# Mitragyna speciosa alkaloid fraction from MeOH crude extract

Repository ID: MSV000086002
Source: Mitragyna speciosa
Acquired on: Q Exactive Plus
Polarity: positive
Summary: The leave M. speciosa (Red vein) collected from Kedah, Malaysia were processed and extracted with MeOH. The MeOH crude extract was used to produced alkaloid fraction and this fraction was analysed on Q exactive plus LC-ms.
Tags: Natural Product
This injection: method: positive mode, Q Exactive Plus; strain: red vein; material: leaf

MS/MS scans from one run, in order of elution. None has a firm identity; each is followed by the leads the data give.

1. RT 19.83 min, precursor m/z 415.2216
(110.097, 4) <C7H12N+>
(174.092, 6) <C11H12NO+>
(190.086, 14) <C11H12NO2+>
(199.085, 4)
(214.110, 62) <C13H14N2O+•>
(215.113, 13)
(227.117, 5) <C14H15N2O+ (C9H16O4 lost)>
(269.165, 11) <C17H21N2O+ (C6H10O4 lost)>
(281.164, 4) <C18H21N2O+ (C5H10O4 lost)>
(381.180, 7) <C22H25N2O4+ (CH6O lost)>
(382.184, 5)
(383.196, 25) <C22H27N2O4+ (CH4O lost)>
(384.199, 6)
(396.202, 4)
(397.211, 19) <C23H29N2O4+ (H2O lost)>
(398.217, 9)
(413.206, 10)
(415.223, 100) <C23H31N2O5+ (precursor)>
What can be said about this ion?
[M+H]+ of C23H30N2O5; probably 7-Hydroxymitragynine, CCC1CN2CCC3(O)C(=Nc4cccc(OC)c43)C2CC1C(=COC)C(=O)OC or a near isomer. Class: Corynanthean-type alkaloids.

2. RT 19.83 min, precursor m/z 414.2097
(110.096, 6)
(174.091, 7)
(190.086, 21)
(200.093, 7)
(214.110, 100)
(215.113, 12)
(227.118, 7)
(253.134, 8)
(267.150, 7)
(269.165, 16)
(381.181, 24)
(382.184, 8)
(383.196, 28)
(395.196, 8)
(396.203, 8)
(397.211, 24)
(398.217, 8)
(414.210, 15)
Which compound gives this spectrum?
C23H29N2O5+; most likely C23H28N2O5 as [M+H]+. No structure assigned. The selected precursor is its M+1 isotope peak.

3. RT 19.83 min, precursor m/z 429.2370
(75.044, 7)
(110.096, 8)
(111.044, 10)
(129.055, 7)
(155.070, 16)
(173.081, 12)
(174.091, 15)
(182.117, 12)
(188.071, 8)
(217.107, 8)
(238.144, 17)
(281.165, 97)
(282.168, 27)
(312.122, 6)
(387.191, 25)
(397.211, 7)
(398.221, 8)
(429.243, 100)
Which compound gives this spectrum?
Mass differences fit C3H6 to 387.191. Small ions: 110.096 C7H12N+, 75.044 C3H7O2+. Ranked ion formulas (unconfirmed): C24H33N2O5+ (score 0.16, explains 93%). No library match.

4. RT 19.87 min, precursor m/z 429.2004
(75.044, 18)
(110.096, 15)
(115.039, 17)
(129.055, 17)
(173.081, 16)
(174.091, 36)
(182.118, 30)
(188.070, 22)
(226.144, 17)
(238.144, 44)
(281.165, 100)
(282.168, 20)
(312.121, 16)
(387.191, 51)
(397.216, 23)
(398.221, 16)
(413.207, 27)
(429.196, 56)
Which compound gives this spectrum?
Mass differences fit C2H2O to 387.191. Small ions: 129.055 C6H9O3+, 115.039 C5H7O3+, 110.096 C7H12N+, 75.044 C3H7O2+. Formula: undetermined. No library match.

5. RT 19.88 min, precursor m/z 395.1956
(172.076, 1)
(174.091, 1) <C11H12NO+>
(186.091, 2) <C12H12NO+>
(199.087, 1) <C12H11N2O+ (C11H16O3 lost)>
(211.087, 1) <C13H11N2O+ (C10H16O3 lost)>
(212.094, 2) <C13H12N2O+•>
(227.118, 23) <C14H15N2O+ (C9H12O3 lost)>
(228.121, 4)
(239.118, 1) <C15H15N2O+ (C8H12O3 lost)>
(251.119, 1) <C16H15N2O+ (C7H12O3 lost)>
(253.133, 1)
(279.149, 12) <C18H19N2O+ (C5H8O3 lost)>
(280.151, 3)
(309.122, 1) <C18H17N2O3+ (C5H10O lost)>
(379.165, 9) <C22H23N2O4+ (CH4 lost)>
(380.170, 5)
(393.179, 2)
(395.196, 100) <C23H27N2O4+ (precursor)>
What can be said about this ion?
C23H27N2O4+; most likely C23H26N2O4 as [M+H]+. No structure assigned.
Possible structures for C23H26N2O4 [M+H]+ (probability): C=CC1CN2C=Cc3c([nH]c4cccc(OC)c34)C2CC1C(=COC)C(=O)OC (in silico): 0.11 | none of these: 0.89

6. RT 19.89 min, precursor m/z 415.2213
(110.097, 5) <C7H12N+>
(174.091, 5) <C11H12NO+>
(186.091, 3) <C12H12NO+>
(190.086, 11) <C11H12NO2+>
(199.086, 3) <C12H11N2O+>
(214.110, 56) <C13H14N2O+•>
(215.113, 7)
(227.118, 3) <C14H15N2O+ (C9H16O4 lost)>
(269.165, 13) <C17H21N2O+ (C6H10O4 lost)>
(281.164, 4) <C18H21N2O+ (C5H10O4 lost)>
(327.135, 3) <C18H19N2O4+ (C5H12O lost)>
(381.180, 5) <C22H25N2O4+ (CH6O lost)>
(383.196, 22) <C22H27N2O4+ (CH4O lost)>
(384.201, 6)
(397.211, 17) <C23H29N2O4+ (H2O lost)>
(398.216, 9)
(405.209, 3)
(415.222, 100) <C23H31N2O5+ (precursor)>
Identity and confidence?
[M+H]+ of C23H30N2O5; probably 7-Hydroxymitragynine, CCC1CN2CCC3(O)C(=Nc4cccc(OC)c43)C2CC1C(=COC)C(=O)OC or a near isomer. Class: Corynanthean-type alkaloids.

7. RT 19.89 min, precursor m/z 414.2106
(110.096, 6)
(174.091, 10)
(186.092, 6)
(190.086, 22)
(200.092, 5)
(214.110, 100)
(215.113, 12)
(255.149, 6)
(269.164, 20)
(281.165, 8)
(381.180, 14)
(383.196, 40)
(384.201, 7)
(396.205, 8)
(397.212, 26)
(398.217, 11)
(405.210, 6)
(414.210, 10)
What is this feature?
C23H29N2O5+; most likely C23H28N2O5 as [M+H]+. No structure assigned. The selected precursor is its M+1 isotope peak.

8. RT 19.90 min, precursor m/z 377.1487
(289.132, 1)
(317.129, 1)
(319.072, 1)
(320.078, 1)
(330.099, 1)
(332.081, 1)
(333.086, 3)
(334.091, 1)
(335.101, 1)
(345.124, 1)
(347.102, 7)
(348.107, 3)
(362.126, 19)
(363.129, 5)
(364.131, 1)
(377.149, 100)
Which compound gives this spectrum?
Ranked ion formulas (unconfirmed): C22H21N2O4+ (score 0.30, explains 73%). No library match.

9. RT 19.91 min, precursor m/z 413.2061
(110.096, 9) <C7H12N+>
(174.091, 9) <C11H12NO+>
(186.091, 6) <C12H12NO+>
(190.086, 21) <C11H12NO2+>
(214.110, 100) <C13H14N2O+•>
(227.118, 6) <C14H15N2O+ (C9H14O4 lost)>
(253.134, 8) <C16H17N2O+ (C7H12O4 lost)>
(269.165, 18) <C17H21N2O+ (C6H8O4 lost)>
(281.164, 6) <C18H21N2O+ (C5H8O4 lost)>
(381.180, 20) <C22H25N2O4+ (CH4O lost)>
(383.196, 34) <C22H27N2O4+ (CH2O lost)>
(395.197, 6) <C23H27N2O4+ (H2O lost)>
(396.204, 12) <C23H28N2O4+•>
(397.211, 28)
(398.221, 6)
(405.209, 13)
(405.712, 7)
(413.206, 30) <C23H29N2O5+ (precursor)>
Identity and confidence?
C23H29N2O5+; most likely C23H28N2O5 as [M+H]+. No structure assigned. Class: Corynanthean-type alkaloids.

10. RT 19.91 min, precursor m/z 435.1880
(53.048, 1)
(115.039, 1) <C5H7O3+>
(165.052, 2) <C7H10NaO3+>
(167.033, 1)
(227.119, 1) <C14H15N2O+>
(248.267, 1)
(249.097, 5) <C11H16NNaO4+•>
(322.106, 2)
(390.165, 3)
(391.169, 2)
(395.195, 2)
(397.211, 1)
(403.164, 3) <C22H24N2NaO4+ (CH4O lost)>
(405.181, 2)
(433.179, 2)
(435.189, 100) <C23H28N2NaO5+ (precursor)>
Annotation?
C23H28N2NaO5+; most likely C23H28N2O5 as [M+Na]+. No structure assigned. This ion alone may not settle the call.

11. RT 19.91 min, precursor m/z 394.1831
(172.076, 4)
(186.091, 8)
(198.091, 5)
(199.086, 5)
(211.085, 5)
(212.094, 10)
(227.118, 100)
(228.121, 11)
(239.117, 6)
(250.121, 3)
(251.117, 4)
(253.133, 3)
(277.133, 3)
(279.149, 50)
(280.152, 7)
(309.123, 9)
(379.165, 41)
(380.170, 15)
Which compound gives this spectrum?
Ion formula probably C23H25N2O4+. The selected precursor is its M+1 isotope peak.

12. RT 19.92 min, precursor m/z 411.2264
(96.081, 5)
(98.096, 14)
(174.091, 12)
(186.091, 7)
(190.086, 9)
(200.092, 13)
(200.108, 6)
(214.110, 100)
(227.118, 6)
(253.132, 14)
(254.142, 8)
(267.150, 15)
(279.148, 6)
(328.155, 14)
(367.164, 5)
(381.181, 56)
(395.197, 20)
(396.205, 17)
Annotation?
Small ions: 98.096 C6H12N+. Ranked ion formulas (unconfirmed): C24H31N2O4+ (score 0.13, explains 100%). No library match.

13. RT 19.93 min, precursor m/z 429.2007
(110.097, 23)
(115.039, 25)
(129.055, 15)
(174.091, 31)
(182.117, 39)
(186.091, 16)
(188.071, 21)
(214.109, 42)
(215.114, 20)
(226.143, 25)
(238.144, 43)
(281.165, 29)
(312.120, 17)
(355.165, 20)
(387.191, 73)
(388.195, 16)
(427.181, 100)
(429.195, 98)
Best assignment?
Mass differences fit C2H2O to 387.191. Small ions: 115.039 C5H7O3+, 110.097 C7H12N+. Formula: undetermined. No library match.

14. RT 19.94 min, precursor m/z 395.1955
(75.044, 1) <C3H7O2+>
(172.075, 1) <C11H10NO+>
(174.091, 1)
(186.091, 2) <C12H12NO+>
(198.091, 1) <C13H12NO+ (C10H15NO3 lost)>
(199.086, 1) <C12H11N2O+ (C11H16O3 lost)>
(211.087, 1) <C13H11N2O+ (C10H16O3 lost)>
(212.094, 1)
(227.118, 21) <C14H15N2O+ (C9H12O3 lost)>
(228.120, 4)
(239.117, 1) <C15H15N2O+ (C8H12O3 lost)>
(253.134, 1) <C16H17N2O+ (C7H10O3 lost)>
(279.149, 12) <C18H19N2O+ (C5H8O3 lost)>
(280.152, 2)
(309.124, 2) <C18H17N2O3+ (C5H10O lost)>
(379.165, 8) <C22H23N2O4+ (CH4 lost)>
(380.173, 3) <C22H24N2O4+•>
(395.196, 100) <C23H27N2O4+ (precursor)>
Identity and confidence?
C23H27N2O4+; most likely C23H26N2O4 as [M+H]+. No structure assigned.
Possible structures for C23H26N2O4 [M+H]+ (probability): C=CC1CN2C=Cc3c([nH]c4cccc(OC)c34)C2CC1C(=COC)C(=O)OC (in silico): 0.11 | none of these: 0.89

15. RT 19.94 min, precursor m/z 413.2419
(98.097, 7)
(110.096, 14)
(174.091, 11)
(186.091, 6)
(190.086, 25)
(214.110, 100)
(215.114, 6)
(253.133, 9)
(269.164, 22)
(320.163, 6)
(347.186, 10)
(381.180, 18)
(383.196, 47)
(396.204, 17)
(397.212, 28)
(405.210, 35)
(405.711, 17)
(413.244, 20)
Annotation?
Small ions: 110.096 C7H12N+, 98.097 C6H12N+. Formula: undetermined. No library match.

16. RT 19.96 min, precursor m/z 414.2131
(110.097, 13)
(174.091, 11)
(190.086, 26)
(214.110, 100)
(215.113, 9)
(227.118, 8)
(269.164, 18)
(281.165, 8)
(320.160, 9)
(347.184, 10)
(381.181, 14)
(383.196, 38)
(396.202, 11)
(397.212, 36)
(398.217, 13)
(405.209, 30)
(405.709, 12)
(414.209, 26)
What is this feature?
Mass differences fit H2O to 396.202. Small ions: 110.097 C7H12N+. Formula: undetermined. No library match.

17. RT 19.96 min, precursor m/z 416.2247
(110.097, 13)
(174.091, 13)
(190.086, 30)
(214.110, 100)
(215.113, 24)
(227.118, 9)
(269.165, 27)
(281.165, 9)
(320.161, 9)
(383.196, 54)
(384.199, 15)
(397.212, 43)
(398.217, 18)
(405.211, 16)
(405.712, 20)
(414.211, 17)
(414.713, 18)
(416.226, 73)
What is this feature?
Tentatively 7-Hydroxymitragynine, CCC1CN2CCC3(O)C(=Nc4cccc(OC)c43)C2CC1C(=COC)C(=O)OC or a related isomer (C23H30N2O5, [M+H]+). The selected precursor is its M+1 isotope peak.

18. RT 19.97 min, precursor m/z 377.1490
(320.079, 1)
(330.100, 1)
(332.080, 1)
(333.086, 2) <C19H13N2O4+ (C3H8 lost)>
(334.093, 1)
(335.102, 1) <C19H15N2O4+ (C3H6 lost)>
(345.122, 1) <C21H17N2O3+ (CH4O lost)>
(347.102, 7) <C20H15N2O4+ (C2H6 lost)>
(348.108, 4)
(349.118, 4) <C20H17N2O4+ (C2H4 lost)>
(362.126, 19) <C21H18N2O4+•>
(363.132, 13) <C21H19N2O4+ (CH2 lost)>
(364.141, 2) <C21H20N2O4+•>
(377.149, 100) <C22H21N2O4+ (precursor)>
Which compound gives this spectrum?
Ion formula probably C22H21N2O4+. Possibly formed in the source.

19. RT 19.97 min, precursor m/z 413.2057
(96.081, 10) <C6H10N+>
(98.097, 9) <C6H12N+>
(110.097, 15) <C7H12N+>
(174.091, 16) <C11H12NO+>
(190.086, 23) <C11H12NO2+>
(214.110, 100) <C13H14N2O+•>
(253.134, 10) <C16H17N2O+ (C7H12O4 lost)>
(269.164, 21) <C17H21N2O+ (C6H8O4 lost)>
(328.153, 11) <C19H22NO4+ (C4H7NO lost)>
(347.186, 17) <C20H27O5+ (C3H2N2 lost)>
(381.180, 23) <C22H25N2O4+ (CH4O lost)>
(383.196, 37) <C22H27N2O4+ (CH2O lost)>
(396.204, 28) <C23H28N2O4+•>
(397.212, 34)
(405.209, 39)
(405.711, 19)
(411.228, 24)
(413.205, 30) <C23H29N2O5+ (precursor)>
Annotation?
Ion formula probably C23H29N2O5+.

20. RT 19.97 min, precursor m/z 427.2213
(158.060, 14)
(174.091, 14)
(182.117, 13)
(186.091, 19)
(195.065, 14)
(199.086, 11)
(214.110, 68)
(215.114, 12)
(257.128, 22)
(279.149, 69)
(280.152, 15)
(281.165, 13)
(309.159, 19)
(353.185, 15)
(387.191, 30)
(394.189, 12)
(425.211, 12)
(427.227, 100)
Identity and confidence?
Mass differences fit C6H10O4 to 281.165. Formula: undetermined. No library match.

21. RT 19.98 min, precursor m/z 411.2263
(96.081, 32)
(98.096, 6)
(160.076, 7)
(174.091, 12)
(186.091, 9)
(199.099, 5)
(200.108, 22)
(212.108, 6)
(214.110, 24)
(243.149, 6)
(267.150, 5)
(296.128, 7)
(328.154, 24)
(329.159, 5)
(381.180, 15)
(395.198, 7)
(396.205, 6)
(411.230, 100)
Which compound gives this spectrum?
Small ions: 98.096 C6H12N+, 96.081 C6H10N+. Ranked ion formulas (unconfirmed): C24H31N2O4+ (score 0.10, explains 93%). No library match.

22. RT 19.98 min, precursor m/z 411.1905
(96.081, 100) <C6H10N+>
(98.097, 20) <C6H12N+>
(160.075, 14) <C10H10NO+>
(174.091, 37) <C11H12NO+>
(186.091, 28) <C12H12NO+>
(199.101, 14)
(200.108, 80) <C13H14NO+>
(212.108, 23) <C14H14NO+ (C9H13NO4 lost)>
(214.110, 74) <C13H14N2O+•>
(243.149, 17) <C15H19N2O+ (C8H8O4 lost)>
(253.133, 14) <C16H17N2O+ (C7H10O4 lost)>
(296.128, 20) <C18H18NO3+ (C5H9NO2 lost)>
(328.154, 74) <C19H22NO4+ (C4H5NO lost)>
(329.157, 15)
(381.180, 43) <C22H25N2O4+ (CH2O lost)>
(393.181, 18) <C23H25N2O4+ (H2O lost)>
(395.196, 18)
(396.205, 14)
What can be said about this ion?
Ion formula probably C23H27N2O5+.

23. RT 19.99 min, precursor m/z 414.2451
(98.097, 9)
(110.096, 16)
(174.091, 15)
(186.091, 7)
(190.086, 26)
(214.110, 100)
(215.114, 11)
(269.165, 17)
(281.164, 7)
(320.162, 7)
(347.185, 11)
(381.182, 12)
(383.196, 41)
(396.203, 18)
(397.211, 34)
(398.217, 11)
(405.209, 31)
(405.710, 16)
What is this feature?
Small ions: 110.096 C7H12N+, 98.097 C6H12N+. Formula: undetermined. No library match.

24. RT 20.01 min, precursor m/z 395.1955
(172.075, 1) <C11H10NO+>
(174.091, 1) <C11H12NO+>
(186.091, 2) <C12H12NO+>
(198.090, 1)
(199.087, 1) <C12H11N2O+ (C11H16O3 lost)>
(211.085, 1) <C13H11N2O+ (C10H16O3 lost)>
(212.093, 2)
(227.118, 22) <C14H15N2O+ (C9H12O3 lost)>
(228.121, 3)
(239.117, 1) <C15H15N2O+ (C8H12O3 lost)>
(251.116, 1)
(253.133, 1)
(279.149, 10) <C18H19N2O+ (C5H8O3 lost)>
(280.152, 2)
(309.123, 2) <C18H17N2O3+ (C5H10O lost)>
(379.164, 9) <C22H23N2O4+ (CH4 lost)>
(380.169, 4)
(395.196, 100) <C23H27N2O4+ (precursor)>
Best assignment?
C23H27N2O4+; most likely C23H26N2O4 as [M+H]+. No structure assigned.
Possible structures for C23H26N2O4 [M+H]+ (probability): C=CC1CN2C=Cc3c([nH]c4cccc(OC)c34)C2CC1C(=COC)C(=O)OC (in silico): 0.11 | none of these: 0.89

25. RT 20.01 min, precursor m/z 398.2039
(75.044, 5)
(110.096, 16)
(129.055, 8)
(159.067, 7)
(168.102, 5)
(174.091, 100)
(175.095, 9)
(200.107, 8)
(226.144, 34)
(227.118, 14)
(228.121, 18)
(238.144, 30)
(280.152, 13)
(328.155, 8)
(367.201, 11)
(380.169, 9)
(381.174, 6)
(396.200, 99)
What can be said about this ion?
Small ions: 110.096 C7H12N+, 75.044 C3H7O2+. Formula: undetermined. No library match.
